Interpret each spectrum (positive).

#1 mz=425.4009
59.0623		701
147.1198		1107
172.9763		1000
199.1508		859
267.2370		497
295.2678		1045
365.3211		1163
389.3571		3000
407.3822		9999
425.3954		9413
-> Best ion formula, uncertain: C27H53O3+. This ion alone may not settle the call. Eluted at 182 s.

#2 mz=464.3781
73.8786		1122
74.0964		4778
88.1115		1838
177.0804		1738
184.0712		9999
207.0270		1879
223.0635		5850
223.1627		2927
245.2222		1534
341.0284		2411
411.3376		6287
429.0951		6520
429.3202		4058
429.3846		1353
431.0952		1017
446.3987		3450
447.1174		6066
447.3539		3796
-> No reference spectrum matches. No formula scored well. Small ions: 88.1115 C5H14N+, 74.0964 C4H12N+. Eluted at 182 s.

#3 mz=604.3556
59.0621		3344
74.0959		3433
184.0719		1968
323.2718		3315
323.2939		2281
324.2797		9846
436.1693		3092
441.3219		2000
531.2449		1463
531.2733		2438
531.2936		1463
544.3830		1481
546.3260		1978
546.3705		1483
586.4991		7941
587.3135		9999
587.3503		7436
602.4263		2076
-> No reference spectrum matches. No formula scored well. Small ions: 74.0959 C4H12N+. Eluted at 183 s.

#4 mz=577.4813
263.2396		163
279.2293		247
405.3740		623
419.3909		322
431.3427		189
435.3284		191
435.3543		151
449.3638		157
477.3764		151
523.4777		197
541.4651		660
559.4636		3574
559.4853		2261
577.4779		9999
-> Best ion formula, uncertain: C36H65O5+. This scan alone may not settle the call. Eluted at 193 s.

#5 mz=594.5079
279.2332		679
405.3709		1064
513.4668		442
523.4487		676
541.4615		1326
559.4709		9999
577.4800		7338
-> C36H68NO5+; most likely C36H64O5 as [M+NH4]+. No structure assigned. Eluted at 195 s.

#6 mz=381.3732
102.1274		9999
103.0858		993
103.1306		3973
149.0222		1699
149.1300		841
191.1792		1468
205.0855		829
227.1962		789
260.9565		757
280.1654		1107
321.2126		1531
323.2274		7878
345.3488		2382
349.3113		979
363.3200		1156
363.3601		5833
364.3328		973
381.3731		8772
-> Best ion formula, uncertain: C25H49O2+. Eluted at 198 s.

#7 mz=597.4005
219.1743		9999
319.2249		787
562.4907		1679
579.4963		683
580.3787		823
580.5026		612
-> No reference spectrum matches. Formula candidates: C33H57O9+ (54% of fragment height). Eluted at 201 s.

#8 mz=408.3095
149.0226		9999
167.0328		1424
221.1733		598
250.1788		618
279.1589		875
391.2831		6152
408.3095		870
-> C24H42NO4+; most likely C24H38O4 as [M+NH4]+. No structure assigned. Eluted at 203 s.
Structure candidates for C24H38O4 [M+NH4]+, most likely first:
0.30 Bis(2-ethylhexyl) terephthalate, CCCCC(CC)COC(=O)c1ccc(C(=O)OCC(CC)CCCC)cc1
0.09 bis(2-ethylhexyl) benzene-1,3-dicarboxylate, CCCCC(CC)COC(=O)c1cccc(C(=O)OCC(CC)CCCC)c1
0.06 dioctyl benzene-1,4-dicarboxylate, CCCCCCCCOC(=O)c1ccc(C(=O)OCCCCCCCC)cc1
0.04 bis(6-methylheptyl) benzene-1,3-dicarboxylate, CC(C)CCCCCOC(=O)c1cccc(C(=O)OCCCCCC(C)C)c1
0.04 dioctyl benzene-1,3-dicarboxylate, CCCCCCCCOC(=O)c1cccc(C(=O)OCCCCCCCC)c1
0.47 not listed

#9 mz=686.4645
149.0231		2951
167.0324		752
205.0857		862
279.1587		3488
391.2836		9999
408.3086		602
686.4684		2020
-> Best ion formula, uncertain: C40H64NO8+. This ion alone may not settle the call. Eluted at 204 s.

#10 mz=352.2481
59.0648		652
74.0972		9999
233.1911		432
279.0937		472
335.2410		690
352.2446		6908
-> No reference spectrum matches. Formula candidates: C20H34NO4+ (45% of fragment height). Small ions: 74.0972 C4H12N+. Eluted at 204 s.

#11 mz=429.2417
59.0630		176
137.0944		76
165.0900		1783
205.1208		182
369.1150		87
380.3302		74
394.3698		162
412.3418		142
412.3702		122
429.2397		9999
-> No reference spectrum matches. Formula candidates: C24H34ClN4O+ (45% of fragment height). Eluted at 217 s.

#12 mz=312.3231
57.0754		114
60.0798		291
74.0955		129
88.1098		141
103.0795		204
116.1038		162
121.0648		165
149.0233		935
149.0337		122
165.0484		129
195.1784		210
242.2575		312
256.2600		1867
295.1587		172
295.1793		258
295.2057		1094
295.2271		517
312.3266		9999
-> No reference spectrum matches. No formula scored well. Precursor loses C4H8 to 256.2600. Small ions: 74.0955 C4H12N+, 60.0798 C3H10N+. Eluted at 219 s.

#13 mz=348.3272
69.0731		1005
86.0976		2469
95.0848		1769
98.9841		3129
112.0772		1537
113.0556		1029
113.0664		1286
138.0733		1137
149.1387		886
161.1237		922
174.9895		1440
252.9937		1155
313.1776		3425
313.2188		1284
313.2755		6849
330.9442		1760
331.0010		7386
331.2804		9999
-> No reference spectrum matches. No formula scored well. Small ions: 95.0848 C7H11+. Eluted at 220 s.

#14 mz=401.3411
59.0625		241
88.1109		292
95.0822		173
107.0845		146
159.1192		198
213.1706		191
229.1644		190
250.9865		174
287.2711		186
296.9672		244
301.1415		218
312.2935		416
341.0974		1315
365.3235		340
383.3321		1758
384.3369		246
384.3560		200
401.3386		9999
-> C27H45O2+; most likely C27H44O2 as [M+H]+. No structure assigned. Eluted at 230 s.

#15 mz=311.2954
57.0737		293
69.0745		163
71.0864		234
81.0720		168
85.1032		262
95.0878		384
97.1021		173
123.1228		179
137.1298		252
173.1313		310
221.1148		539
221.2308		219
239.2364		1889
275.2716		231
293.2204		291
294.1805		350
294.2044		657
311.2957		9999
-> Best ion formula, uncertain: C20H39O2+. This scan alone may not settle the call. Eluted at 237 s.

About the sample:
Run type: pooled QC
Method: positive mode QTOF
Title: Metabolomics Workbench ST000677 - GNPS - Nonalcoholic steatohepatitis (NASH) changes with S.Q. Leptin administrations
Tags: Metabolomics Workbench, ST000677, MS analysis
Repository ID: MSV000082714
